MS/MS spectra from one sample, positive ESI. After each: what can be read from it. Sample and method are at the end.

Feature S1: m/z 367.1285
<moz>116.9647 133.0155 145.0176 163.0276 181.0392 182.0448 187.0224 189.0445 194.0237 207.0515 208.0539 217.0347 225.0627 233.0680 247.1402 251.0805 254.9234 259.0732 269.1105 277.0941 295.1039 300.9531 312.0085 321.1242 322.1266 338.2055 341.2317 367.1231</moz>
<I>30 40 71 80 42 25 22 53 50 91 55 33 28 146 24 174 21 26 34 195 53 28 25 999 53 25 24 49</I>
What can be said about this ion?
C20H19N2O5+; most likely C20H18N2O5 as [M+H]+. No structure assigned. This scan alone may not settle the call. Eluted at 2.2 min.
Annotated peaks: m/z 233.0680 C12H11NO4+•; m/z 251.0805 C15H11N2O2+; m/z 277.0941 C14H15NO5+•; m/z 321.1242 C19H17N2O3+

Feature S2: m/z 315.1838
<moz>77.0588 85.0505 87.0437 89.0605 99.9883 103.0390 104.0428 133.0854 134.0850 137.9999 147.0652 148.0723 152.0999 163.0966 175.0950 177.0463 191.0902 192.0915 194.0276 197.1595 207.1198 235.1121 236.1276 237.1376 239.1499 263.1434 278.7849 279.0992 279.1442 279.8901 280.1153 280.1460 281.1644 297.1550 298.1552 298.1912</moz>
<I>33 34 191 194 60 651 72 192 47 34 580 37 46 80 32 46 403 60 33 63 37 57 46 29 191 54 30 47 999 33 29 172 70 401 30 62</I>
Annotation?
Fragments with one fitting formula: 103.0390 C4H7O3+, 89.0605 C4H9O2+, 87.0437 C4H7O2+. Eluted at 2.1 min.

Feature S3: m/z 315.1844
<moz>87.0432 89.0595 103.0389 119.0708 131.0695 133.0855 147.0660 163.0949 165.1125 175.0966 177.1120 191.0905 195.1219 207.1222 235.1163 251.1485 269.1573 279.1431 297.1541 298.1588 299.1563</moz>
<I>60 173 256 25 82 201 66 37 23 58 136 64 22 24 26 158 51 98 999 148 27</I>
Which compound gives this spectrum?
Reads as magnesium adduct ion (MgC15H31O3S+). Eluted at 2.2 min.

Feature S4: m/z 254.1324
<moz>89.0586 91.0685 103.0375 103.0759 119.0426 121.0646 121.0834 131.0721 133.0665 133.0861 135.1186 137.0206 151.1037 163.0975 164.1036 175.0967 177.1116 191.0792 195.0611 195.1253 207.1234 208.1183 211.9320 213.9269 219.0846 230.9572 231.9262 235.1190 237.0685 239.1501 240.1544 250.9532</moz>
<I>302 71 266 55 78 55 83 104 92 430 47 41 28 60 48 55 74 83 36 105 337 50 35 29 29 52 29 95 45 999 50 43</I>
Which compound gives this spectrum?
Fragments with one fitting formula: 89.0586 C4H9O2+. Eluted at 1.8 min.

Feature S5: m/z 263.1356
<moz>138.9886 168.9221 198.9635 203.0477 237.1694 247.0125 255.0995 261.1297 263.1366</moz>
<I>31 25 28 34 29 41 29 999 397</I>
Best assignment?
Best ion formula, uncertain: C12H20N2NaO3+. Another ion of the same compound would help confirm this. Eluted at 1.8 min.

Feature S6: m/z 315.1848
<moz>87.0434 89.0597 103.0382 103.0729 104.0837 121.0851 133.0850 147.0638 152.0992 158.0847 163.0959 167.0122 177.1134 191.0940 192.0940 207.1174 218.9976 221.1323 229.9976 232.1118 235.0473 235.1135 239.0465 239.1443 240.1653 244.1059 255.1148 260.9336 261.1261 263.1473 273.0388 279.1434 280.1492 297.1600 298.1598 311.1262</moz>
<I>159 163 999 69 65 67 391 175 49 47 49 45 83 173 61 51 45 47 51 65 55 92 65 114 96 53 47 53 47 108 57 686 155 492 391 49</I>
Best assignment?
Fragments with one fitting formula: 121.0851 C5H13O3+, 103.0382 C4H7O3+, 89.0597 C4H9O2+, 87.0434 C4H7O2+. Eluted at 2.1 min.

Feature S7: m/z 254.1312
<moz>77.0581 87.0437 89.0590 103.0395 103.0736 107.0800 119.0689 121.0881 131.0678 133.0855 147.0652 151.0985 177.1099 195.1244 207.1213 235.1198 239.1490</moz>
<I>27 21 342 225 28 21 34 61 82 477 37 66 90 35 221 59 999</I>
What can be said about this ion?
Unknown. Eluted at 1.9 min.

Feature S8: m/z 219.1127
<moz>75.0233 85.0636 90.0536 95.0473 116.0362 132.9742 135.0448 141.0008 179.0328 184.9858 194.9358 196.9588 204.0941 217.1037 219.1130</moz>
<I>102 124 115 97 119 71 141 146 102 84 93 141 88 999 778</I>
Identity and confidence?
Best ion formula, uncertain: C12H15N2O2+. Eluted at 1.0 min.

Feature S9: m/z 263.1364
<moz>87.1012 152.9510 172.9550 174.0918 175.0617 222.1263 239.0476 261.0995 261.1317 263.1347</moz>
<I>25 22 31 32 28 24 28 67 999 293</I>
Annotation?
Best ion formula, uncertain: C12H20N2NaO3+. Another ion of the same compound would help confirm this. Eluted at 1.8 min.

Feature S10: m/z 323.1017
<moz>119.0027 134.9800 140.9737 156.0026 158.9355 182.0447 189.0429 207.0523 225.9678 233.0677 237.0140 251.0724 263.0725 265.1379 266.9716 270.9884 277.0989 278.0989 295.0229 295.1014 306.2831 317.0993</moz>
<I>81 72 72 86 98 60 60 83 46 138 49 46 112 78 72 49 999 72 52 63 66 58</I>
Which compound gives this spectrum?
Best ion formula, uncertain: C18H15N2O4+. This scan alone may not settle the call. Eluted at 1.8 min.

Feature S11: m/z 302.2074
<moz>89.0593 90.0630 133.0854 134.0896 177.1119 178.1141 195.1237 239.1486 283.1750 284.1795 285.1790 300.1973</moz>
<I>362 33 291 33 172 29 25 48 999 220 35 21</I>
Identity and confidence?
Reads as magnesium adduct ion (MgC16H31O2Na+). Eluted at 2.2 min.

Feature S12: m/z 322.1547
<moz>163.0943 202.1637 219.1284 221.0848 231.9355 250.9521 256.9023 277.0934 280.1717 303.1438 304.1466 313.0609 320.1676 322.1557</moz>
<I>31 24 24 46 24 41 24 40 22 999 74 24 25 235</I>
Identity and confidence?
Best ion formula, uncertain: C19H20N3O2+. This scan alone may not settle the call. Eluted at 2.0 min.

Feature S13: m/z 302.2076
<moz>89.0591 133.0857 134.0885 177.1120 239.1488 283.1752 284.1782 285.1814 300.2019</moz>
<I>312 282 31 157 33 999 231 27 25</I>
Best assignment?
Reads as magnesium adduct ion (MgC16H31O2Na+). Eluted at 2.2 min.

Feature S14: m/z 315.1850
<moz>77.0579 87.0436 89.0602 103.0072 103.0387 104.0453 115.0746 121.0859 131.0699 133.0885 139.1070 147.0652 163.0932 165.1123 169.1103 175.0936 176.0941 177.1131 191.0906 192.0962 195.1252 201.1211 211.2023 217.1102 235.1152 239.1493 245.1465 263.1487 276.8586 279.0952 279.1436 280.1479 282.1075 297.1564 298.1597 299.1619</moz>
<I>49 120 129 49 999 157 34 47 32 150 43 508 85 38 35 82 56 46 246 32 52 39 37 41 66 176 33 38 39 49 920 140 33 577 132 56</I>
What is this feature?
Fragments with one fitting formula: 103.0387 C4H7O3+, 89.0602 C4H9O2+, 87.0436 C4H7O2+. Eluted at 2.1 min.

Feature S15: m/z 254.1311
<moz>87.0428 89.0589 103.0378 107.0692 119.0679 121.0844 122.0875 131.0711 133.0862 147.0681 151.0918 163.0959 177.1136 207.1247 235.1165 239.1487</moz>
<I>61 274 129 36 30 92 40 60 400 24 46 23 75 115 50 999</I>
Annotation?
No confident match or formula. Eluted at 1.8 min.

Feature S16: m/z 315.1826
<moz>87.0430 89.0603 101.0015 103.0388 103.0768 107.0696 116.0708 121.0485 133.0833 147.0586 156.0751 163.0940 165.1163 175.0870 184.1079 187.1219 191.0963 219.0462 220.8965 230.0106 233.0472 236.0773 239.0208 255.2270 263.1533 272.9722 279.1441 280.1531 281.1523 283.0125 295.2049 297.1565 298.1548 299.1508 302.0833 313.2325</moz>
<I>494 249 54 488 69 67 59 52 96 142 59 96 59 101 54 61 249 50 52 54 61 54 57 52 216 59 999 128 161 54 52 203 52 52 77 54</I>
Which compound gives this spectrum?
Fragments with one fitting formula: 116.0708 C5H10NO2+, 107.0696 C4H11O3+, 103.0388 C4H7O3+, 89.0603 C4H9O2+, 87.0430 C4H7O2+. Eluted at 2.1 min.

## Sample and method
Organism: Homo sapiens
MS platform: maXis
Preparation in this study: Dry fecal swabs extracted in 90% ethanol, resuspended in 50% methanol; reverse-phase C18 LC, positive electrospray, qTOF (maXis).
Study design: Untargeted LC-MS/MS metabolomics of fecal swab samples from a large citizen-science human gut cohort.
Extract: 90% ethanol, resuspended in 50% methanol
Material: feces
Clinical group: healthy
Title: AmericanGut3K dataset
MassIVE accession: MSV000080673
